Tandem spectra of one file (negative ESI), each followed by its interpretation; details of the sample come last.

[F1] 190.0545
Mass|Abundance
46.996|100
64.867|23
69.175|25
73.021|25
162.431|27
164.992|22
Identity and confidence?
Composition C7H12NO3S-; not identified further. Much of the strong signal is not assigned to this ion. Retention time: 205 s. Collision energy 77.

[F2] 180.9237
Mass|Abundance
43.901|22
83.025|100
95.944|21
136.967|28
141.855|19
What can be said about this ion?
Reads as inorganic or metal-containing ion. Confidence 0.65. Retention time: 211 s. Collision energy 77.

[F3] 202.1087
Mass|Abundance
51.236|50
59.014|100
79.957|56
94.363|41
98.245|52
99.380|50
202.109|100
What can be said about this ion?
Tentative composition C9H16NO4-. A better scan would help confirm this. Much of the strong signal is not assigned to this ion. Retention time: 162 s. Collision energy 77.

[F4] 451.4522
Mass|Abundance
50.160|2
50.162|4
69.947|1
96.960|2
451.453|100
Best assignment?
Tentative composition C30H59O2-. A better scan would help confirm this. Retention time: 45 s. Collision energy 77.

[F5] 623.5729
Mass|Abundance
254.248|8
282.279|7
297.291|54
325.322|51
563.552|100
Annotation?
Tentatively N-[2-(hexadecanoylamino)ethyl]octadecanamide, CCCCCCCCCCCCCCCCCC(=O)NCCNC(=O)CCCCCCCCCCCCCCC or a related isomer (C36H72N2O2, [M+CH3COO]-). Confidence 0.52. Retention time: 40 s. Collision energy 77.
Assigned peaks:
- 254.248: C16H32NO-
- 297.291: C18H37N2O-
- 325.322: C20H41N2O-
- 563.552: C36H71N2O2-
Ranked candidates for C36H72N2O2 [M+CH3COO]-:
- N-[2-(hexadecanoylamino)ethyl]octadecanamide, CCCCCCCCCCCCCCCCCC(=O)NCCNC(=O)CCCCCCCCCCCCCCC, p=0.46
- other, p=0.54

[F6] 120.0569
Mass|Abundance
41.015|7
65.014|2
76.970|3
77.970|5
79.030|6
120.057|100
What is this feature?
Likely formula C6H7N3 ([M-H]-, ion C6H6N3-). Confidence 0.84. Retention time: 79 s. Collision energy 77.
Assigned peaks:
- 65.014: C3HN2-
- 79.030: C4H3N2-
- 120.057: C6H6N3- precursor

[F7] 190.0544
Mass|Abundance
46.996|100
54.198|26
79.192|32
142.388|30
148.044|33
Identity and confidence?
Likely formula C7H13NO3S ([M-H]-, ion C7H12NO3S-). Confidence 0.78. Retention time: 212 s. Collision energy 77.
Assigned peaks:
- 46.996: CH3S-
- 148.044: C5H10NO2S-
Ranked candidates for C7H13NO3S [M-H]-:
- N-Acetyl-dl-penicillamine, CC(=O)NC(C(=O)O)C(C)(C)S, p=0.21
- N-acetyl-dl-methionine, CSCCC(NC(C)=O)C(=O)O, p=0.15
- other, p=0.64

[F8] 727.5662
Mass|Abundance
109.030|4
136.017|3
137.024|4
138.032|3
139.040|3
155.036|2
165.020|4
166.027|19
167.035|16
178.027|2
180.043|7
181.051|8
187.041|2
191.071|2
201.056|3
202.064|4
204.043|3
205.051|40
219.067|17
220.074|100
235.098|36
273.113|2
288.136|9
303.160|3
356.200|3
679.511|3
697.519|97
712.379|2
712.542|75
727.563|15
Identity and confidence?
Tentative composition C49H75O4-. Confidence 0.54. Retention time: 40 s. Collision energy 77.
Assigned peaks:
- 109.030: C6H5O2-
- 166.027: C8H6O4-•
- 167.035: C8H7O4-
- 181.051: C9H9O4-
- 205.051: C11H9O4-
- 219.067: C12H11O4-
- 220.074: C12H12O4-•
- 235.098: C13H15O4-
- 697.519: C47H69O4-
- 727.563: C49H75O4- precursor
Ranked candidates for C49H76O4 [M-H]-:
- ubiquinol-8, COc1c(O)c(C)c(CC=C(C)CCC=C(C)CCC=C(C)CCC=C(C)CCC=C(C)CCC=C(C)CCC=C(C)CCC=C(C)C)c(O)c1OC, p=0.43
- other, p=0.57

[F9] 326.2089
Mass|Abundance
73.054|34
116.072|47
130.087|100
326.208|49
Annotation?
Tentative composition C16H28N3O4-. Confidence 0.64. Retention time: 243 s. Collision energy 77.
Assigned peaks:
- 116.072: C5H10NO2-
- 130.087: C6H12NO2-
- 326.208: C16H28N3O4- precursor

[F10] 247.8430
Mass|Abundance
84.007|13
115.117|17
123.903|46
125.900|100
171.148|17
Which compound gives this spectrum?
Reads as inorganic or metal-containing ion. A better scan would help confirm this. Confidence 0.78. Retention time: 98 s. Collision energy 77.

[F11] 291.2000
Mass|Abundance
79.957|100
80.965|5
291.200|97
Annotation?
Tentative composition C15H31O3S-. Confidence 0.60. Retention time: 49 s. Collision energy 77.
Assigned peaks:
- 80.965: HO3S-
- 291.200: C15H31O3S- precursor
Ranked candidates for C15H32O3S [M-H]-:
- pentadecane-1-sulfonic acid, CCCCCCCCCCCCCCCS(=O)(=O)O, p=0.22
- 2-methyltetradecane-1-sulfonic acid, CCCCCCCCCCCCC(C)CS(=O)(=O)O, p=0.03
- other, p=0.75

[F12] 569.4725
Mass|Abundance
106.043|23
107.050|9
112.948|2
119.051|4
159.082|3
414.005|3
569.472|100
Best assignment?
Formula candidates: C41H61O- (66% of fragment height); C33H65N2O3S- (66% of fragment height). Top candidate: [M-H]- of C41H62O. If C41H61O-: fragment formulas: 159.082 C11H11O-, 119.051 C8H7O-, 107.050 C7H7O-. Retention time: 41 s. Collision energy 77.

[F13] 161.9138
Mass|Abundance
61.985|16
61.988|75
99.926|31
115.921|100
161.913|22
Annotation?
Reads as inorganic or metal-containing ion. Confidence 0.65. Retention time: 189 s. Collision energy 77.

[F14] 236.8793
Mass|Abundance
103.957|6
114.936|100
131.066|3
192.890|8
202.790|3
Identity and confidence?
Reads as inorganic or metal-containing ion. Confidence 0.80. Retention time: 98 s. Collision energy 77.

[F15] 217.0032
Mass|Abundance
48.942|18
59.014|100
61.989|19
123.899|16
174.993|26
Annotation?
Precursor loses C2H2O to 174.993. Formula candidates: C4H11O6P2- (54% of fragment height). Retention time: 188 s. Collision energy 77.

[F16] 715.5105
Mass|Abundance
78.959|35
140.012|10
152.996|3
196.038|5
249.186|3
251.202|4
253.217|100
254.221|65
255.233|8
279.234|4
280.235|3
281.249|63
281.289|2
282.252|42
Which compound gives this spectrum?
Lipid PE 34:2 (C39H74NO8P, [M-H]-); chains and positions are not fixed. What was isolated is the M+1 isotope of that ion. Confidence 0.91. Retention time: 94 s. Collision energy 77.

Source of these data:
Organism: Escherichia coli
Instrument: Thermo Orbitrap Exploris 240
Sample metadata: strain: clinical isolate; time: 0 h; dose: 4x MIC; material: bacterial cell pellet
Title: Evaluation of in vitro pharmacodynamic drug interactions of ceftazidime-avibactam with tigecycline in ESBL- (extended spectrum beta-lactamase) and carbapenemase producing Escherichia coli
